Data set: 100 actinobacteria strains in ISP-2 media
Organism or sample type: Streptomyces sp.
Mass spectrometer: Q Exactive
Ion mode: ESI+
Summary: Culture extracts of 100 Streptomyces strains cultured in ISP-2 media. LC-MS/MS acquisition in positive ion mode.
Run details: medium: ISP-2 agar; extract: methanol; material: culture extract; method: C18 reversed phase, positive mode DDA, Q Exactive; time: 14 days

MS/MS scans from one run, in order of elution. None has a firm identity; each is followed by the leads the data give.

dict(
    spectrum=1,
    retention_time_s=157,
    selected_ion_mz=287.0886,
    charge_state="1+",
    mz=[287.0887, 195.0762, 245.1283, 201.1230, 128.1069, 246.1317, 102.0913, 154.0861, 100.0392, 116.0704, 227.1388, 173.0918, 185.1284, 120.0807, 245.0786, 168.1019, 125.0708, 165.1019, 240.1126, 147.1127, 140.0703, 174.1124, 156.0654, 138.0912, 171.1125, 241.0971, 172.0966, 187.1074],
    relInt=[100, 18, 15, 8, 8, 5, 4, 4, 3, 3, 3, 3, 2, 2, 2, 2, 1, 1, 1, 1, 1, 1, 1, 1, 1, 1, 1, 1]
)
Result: Precursor loses C2H2O to 245.0786. Fragments with one fitting formula: 173.0918 C7H13N2O3+, 172.0966 C8H14NO3+, 171.1125 C8H15N2O2+, 165.1019 C9H13N2O+, 156.0654 C7H10NO3+, 154.0861 C8H12NO2+, 147.1127 C6H15N2O2+, 140.0703 C7H10NO2+, 138.0912 C8H12NO+, 128.1069 C7H14NO+, 125.0708 C6H9N2O+, 120.0807 C8H10N+, 116.0704 C5H10NO2+, 102.0913 C5H12NO+, 100.0392 C4H6NO2+.

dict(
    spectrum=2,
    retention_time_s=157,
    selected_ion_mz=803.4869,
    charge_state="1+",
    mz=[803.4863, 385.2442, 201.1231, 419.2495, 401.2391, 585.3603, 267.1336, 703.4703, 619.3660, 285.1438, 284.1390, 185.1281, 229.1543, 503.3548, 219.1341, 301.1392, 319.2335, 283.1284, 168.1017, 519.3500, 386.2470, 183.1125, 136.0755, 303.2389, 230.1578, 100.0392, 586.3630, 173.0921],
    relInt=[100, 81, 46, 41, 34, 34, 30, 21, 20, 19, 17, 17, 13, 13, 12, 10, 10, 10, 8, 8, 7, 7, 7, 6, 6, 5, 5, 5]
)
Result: Fragments with one fitting formula: 173.0921 C7H13N2O3+, 136.0755 C8H10NO+, 100.0392 C4H6NO2+.

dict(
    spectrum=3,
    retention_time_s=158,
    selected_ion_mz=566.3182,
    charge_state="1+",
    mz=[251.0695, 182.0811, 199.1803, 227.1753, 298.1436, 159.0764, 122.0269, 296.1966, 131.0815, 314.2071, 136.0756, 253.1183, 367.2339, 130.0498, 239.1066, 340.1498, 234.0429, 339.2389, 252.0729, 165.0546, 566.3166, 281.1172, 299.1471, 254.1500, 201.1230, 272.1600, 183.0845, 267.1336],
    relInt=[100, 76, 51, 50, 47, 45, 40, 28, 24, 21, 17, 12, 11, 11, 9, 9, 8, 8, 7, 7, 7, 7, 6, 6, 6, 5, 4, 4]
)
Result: Tentative composition C27H44N5O8+. Confidence 0.61.
Peak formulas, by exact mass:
566.3166 C27H44N5O8+ precursor
340.1498 C15H22N3O6+
314.2071 C15H28N3O4+
298.1436 C18H20NO3+
296.1966 C15H26N3O3+
281.1172 C18H17O3+
272.1600 C12H22N3O4+
254.1500 C12H20N3O3+
253.1183 C12H17N2O4+
251.0695 C16H11O3+
239.1066 C16H15O2+
227.1753 C12H23N2O2+
201.1230 C9H17N2O3+
199.1803 C11H23N2O+
182.0811 C9H12NO3+
165.0546 C9H9O3+
159.0764 C6H11N2O3+
136.0756 C8H10NO+
131.0815 C5H11N2O2+
130.0498 C5H8NO3+
